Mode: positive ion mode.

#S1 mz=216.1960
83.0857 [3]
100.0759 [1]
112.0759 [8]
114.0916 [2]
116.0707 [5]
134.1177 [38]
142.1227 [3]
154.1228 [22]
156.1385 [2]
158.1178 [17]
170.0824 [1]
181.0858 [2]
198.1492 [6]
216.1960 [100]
C12H26NO2+; most likely C12H25NO2 as [M+H]+. No structure assigned. RT = 1.5 min.
Assigned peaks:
- m/z 83.0857 C6H11+
- m/z 112.0759 C6H10NO+
- m/z 114.0916 C6H12NO+
- m/z 116.0707 C5H10NO2+
- m/z 134.1177 C6H16NO2+ (C6H10 lost)
- m/z 142.1227 C8H16NO+ (C4H10O lost)
- m/z 154.1228 C9H16NO+ (C3H10O lost)
- m/z 156.1385 C9H18NO+ (C3H8O lost)
- m/z 158.1178 C8H16NO2+ (C4H10 lost)
- m/z 216.1960 C12H26NO2+ precursor

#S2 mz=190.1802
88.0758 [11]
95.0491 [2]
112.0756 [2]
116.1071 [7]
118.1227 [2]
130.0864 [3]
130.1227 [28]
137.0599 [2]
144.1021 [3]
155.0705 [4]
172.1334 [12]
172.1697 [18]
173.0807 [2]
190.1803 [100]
C10H24NO2+; most likely C10H23NO2 as [M+H]+. No structure assigned. RT = 1.6 min.
Assigned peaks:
- m/z 88.0758 C4H10NO+
- m/z 116.1071 C6H14NO+ (C4H10O lost)
- m/z 118.1227 C6H16NO+ (C4H8O lost)
- m/z 130.1227 C7H16NO+ (C3H8O lost)
- m/z 172.1697 C10H22NO+ (H2O lost)
- m/z 190.1803 C10H24NO2+ precursor

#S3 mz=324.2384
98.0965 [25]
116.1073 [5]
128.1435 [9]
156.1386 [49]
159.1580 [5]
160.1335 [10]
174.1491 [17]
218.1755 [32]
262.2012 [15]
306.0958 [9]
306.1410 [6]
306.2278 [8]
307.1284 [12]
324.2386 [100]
C15H34NO6+; most likely C15H33NO6 as [M+H]+. No structure assigned. RT = 1.5 min.
Assigned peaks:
- m/z 98.0965 C6H12N+
- m/z 116.1073 C6H14NO+
- m/z 128.1435 C8H18N+
- m/z 156.1386 C9H18NO+
- m/z 160.1335 C8H18NO2+
- m/z 174.1491 C9H20NO2+
- m/z 218.1755 C11H24NO3+
- m/z 262.2012 C13H28NO4+ (C2H6O2 lost)
- m/z 306.2278 C15H32NO5+ (H2O lost)
- m/z 324.2386 C15H34NO6+ precursor

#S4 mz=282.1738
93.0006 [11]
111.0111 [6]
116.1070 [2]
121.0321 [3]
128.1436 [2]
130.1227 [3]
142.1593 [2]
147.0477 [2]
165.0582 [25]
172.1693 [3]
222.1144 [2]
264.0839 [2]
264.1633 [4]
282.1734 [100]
Neutral losses: H2O to 264.1633. Formula candidates: C12H28NO4S+ 0.70. The first would be C12H27NO4S as [M+H]+. Under C12H28NO4S+: fragments: 264.1633 C12H26NO3S+, 172.1693 C10H22NO+, 165.0582 C6H13O3S+, 147.0477 C6H11O2S+, 142.1593 C9H20N+, 130.1227 C7H16NO+, 128.1436 C8H18N+, 121.0321 C4H9O2S+, 116.1070 C6H14NO+, 111.0111 C2H7O3S+, 93.0006 C2H5O2S+. RT = 1.6 min

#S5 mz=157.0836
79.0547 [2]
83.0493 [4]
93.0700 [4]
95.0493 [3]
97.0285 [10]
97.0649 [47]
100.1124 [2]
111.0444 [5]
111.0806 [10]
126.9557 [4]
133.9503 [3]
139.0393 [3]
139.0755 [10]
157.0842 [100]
C6H14NaO3+; most likely C6H14O3 as [M+Na]+. No structure assigned. This ion alone may not settle the call. RT = 1.8 min.
Assigned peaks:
- m/z 79.0547 C6H7+ (H7NaO3 lost)
- m/z 83.0493 C5H7O+ (CH7NaO2 lost)
- m/z 97.0649 C6H9O+ (H5NaO2 lost)
- m/z 157.0842 C6H14NaO3+ precursor

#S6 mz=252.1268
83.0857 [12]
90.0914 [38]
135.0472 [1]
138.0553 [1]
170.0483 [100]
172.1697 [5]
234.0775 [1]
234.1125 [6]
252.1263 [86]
Formula candidates: C10H22NO4S+ 0.77. The first would be C10H21NO4S as [M+H]+. Under C10H22NO4S+: main product ions: 172.1697 C10H22NO+, 170.0483 C4H12NO4S+, 90.0914 C4H12NO+, 83.0857 C6H11+. RT = 1.8 min

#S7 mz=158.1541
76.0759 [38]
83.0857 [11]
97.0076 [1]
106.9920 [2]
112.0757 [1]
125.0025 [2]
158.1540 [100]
C9H20NO+; most likely C9H19NO as [M+H]+. No structure assigned. RT = 1.5 min.
Possible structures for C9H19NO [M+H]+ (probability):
- 2-(cyclohexylamino)propan-1-ol, CC(CO)NC1CCCCC1 (0.05)
- 1-(cyclohexylamino)propan-2-ol, CC(O)CNC1CCCCC1 (0.04)
- 3-(cyclohexylamino)propan-1-ol, OCCCNC1CCCCC1 (0.04)
- something else (0.87)
Assigned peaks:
- m/z 76.0759 C3H10NO+ (C6H10 lost)
- m/z 83.0857 C6H11+ (C3H9NO lost)
- m/z 158.1540 C9H20NO+ precursor

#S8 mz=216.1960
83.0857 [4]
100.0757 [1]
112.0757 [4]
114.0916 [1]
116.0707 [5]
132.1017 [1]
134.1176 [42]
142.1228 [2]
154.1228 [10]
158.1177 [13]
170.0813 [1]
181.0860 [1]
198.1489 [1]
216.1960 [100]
C12H26NO2+; most likely C12H25NO2 as [M+H]+. No structure assigned. RT = 1.7 min.
Assigned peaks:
- m/z 83.0857 C6H11+
- m/z 112.0757 C6H10NO+
- m/z 116.0707 C5H10NO2+
- m/z 134.1176 C6H16NO2+ (C6H10 lost)
- m/z 142.1228 C8H16NO+ (C4H10O lost)
- m/z 154.1228 C9H16NO+ (C3H10O lost)
- m/z 158.1177 C8H16NO2+ (C4H10 lost)
- m/z 216.1960 C12H26NO2+ precursor

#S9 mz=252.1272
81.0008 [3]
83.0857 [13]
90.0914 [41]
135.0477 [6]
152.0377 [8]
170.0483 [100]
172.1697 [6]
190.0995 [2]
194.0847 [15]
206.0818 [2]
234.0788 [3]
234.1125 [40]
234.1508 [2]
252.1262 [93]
By mass alone: 172.1697 C10H22NO+, 90.0914 C4H12NO+, 83.0857 C6H11+. RT = 1.7 min

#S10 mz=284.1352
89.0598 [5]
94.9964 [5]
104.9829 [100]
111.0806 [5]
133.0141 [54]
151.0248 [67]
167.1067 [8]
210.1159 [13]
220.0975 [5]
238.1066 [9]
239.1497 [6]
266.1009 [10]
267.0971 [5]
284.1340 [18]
C10H22NO8+; most likely C10H18O8 as [M+NH4]+. No structure assigned. A better scan would help confirm this. RT = 1.5 min.
Possible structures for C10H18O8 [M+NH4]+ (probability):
- COC(=O)C1(OC)CC(O)C(O)C(C(O)CO)O1 (in silico) (0.12)
- COC1(C(=O)O)CC(O)CC(C(O)C(O)CO)O1 (0.03)
- something else (0.85)
Assigned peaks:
- m/z 89.0598 C4H9O2+
- m/z 104.9829 C2HO5+
- m/z 111.0806 C7H11O+
- m/z 133.0141 C4H5O5+
- m/z 151.0248 C4H7O6+
- m/z 284.1340 C10H22NO8+ precursor

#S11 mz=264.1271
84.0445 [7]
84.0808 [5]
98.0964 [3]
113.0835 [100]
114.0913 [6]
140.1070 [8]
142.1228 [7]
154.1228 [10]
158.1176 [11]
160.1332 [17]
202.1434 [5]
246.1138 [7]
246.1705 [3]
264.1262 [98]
Formula candidates: C11H22NO4S+ 0.70. The first would be C11H21NO4S as [M+H]+. Under C11H22NO4S+: main product ions: 202.1434 C10H20NO3+, 160.1332 C8H18NO2+, 158.1176 C8H16NO2+, 154.1228 C9H16NO+, 142.1228 C8H16NO+, 140.1070 C8H14NO+, 114.0913 C6H12NO+, 84.0808 C5H10N+, 84.0445 C4H6NO+. RT = 1.7 min

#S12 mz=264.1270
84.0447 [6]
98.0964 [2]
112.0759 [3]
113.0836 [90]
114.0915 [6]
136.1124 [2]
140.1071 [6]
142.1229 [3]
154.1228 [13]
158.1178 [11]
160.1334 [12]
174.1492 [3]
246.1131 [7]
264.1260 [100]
Formula candidates: C11H22NO4S+ 0.74. The first would be C11H21NO4S as [M+H]+. Under C11H22NO4S+: fragment formulas: 160.1334 C8H18NO2+, 158.1178 C8H16NO2+, 154.1228 C9H16NO+, 140.1071 C8H14NO+, 114.0915 C6H12NO+, 84.0447 C4H6NO+. RT = 1.8 min

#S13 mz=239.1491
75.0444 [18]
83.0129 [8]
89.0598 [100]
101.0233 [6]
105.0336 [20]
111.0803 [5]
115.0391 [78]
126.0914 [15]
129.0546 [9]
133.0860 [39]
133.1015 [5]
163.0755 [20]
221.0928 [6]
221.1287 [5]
[M+H]+ of C10H22O6, probably pentaethylene glycol, OCCOCCOCCOCCOCCO. Class: Organooxygen compounds. RT = 1.8 min.
Possible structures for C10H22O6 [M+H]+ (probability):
- pentaethylene glycol, OCCOCCOCCOCCOCCO (0.80)
- something else (0.20)
Assigned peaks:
- m/z 75.0444 C3H7O2+
- m/z 83.0129 C4H3O2+
- m/z 89.0598 C4H9O2+ (*CCOCCO)
- m/z 101.0233 C4H5O3+
- m/z 105.0336 C7H5O+
- m/z 111.0803 C7H11O+
- m/z 115.0391 C5H7O3+
- m/z 129.0546 C6H9O3+
- m/z 133.0860 C6H13O3+ (*CCOCCOCCO)

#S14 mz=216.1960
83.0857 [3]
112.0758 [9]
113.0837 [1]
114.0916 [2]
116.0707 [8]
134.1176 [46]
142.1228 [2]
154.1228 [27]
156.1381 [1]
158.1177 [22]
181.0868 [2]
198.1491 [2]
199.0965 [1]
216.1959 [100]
C12H26NO2+; most likely C12H25NO2 as [M+H]+. No structure assigned. RT = 1.6 min.
Assigned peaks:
- m/z 83.0857 C6H11+
- m/z 112.0758 C6H10NO+
- m/z 114.0916 C6H12NO+
- m/z 116.0707 C5H10NO2+
- m/z 134.1176 C6H16NO2+ (C6H10 lost)
- m/z 142.1228 C8H16NO+ (C4H10O lost)
- m/z 154.1228 C9H16NO+ (C3H10O lost)
- m/z 158.1177 C8H16NO2+ (C4H10 lost)
- m/z 216.1959 C12H26NO2+ precursor

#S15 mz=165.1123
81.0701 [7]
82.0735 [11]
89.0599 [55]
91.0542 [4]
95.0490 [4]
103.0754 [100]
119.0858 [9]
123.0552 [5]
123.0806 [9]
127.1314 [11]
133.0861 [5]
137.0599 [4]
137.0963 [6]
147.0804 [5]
Formula candidates: C7H17O4+ 0.57. The first would be C7H16O4 as [M+H]+. Under C7H17O4+: peaks explained: 133.0861 C6H13O3+, 103.0754 C5H11O2+, 89.0599 C4H9O2+, 81.0701 C6H9+. RT = 1.8 min

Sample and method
Source given for the study: environmental samples
Acquired on: Q Exactive
Study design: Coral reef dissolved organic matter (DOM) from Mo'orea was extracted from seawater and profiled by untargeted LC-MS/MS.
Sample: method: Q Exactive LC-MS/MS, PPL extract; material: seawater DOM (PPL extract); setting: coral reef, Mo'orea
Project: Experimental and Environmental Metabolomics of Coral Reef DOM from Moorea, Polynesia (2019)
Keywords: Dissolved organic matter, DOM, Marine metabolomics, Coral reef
